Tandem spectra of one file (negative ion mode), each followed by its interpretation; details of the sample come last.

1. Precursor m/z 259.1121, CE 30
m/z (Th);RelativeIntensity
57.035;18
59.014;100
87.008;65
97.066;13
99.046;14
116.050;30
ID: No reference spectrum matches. Formula: undetermined. The spectrum may be mixed. Elutes at 48 s.

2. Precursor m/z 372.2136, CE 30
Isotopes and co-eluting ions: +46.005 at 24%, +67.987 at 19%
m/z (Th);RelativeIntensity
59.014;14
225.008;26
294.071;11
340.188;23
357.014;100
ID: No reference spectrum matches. Formula: undetermined. Losses from the precursor: CH4O to 340.188. Elutes at 46 s.

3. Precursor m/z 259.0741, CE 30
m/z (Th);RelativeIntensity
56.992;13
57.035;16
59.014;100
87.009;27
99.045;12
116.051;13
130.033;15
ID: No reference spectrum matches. Tentative formulas, best first: C11H16O5P-, score 0.47. Elutes at 45 s.

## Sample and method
Species: Caenorhabditis elegans
Instrument: Thermo Orbitrap ID-X Tribrid
Run details: material: whole worms (day 1 adults); genotype: wild type; method: negative mode lipidomics, C18; medium: NGM plates with OP50, 51 mM NaCl; time: day 1 adult; sample source: C.Elegans tissue
Project: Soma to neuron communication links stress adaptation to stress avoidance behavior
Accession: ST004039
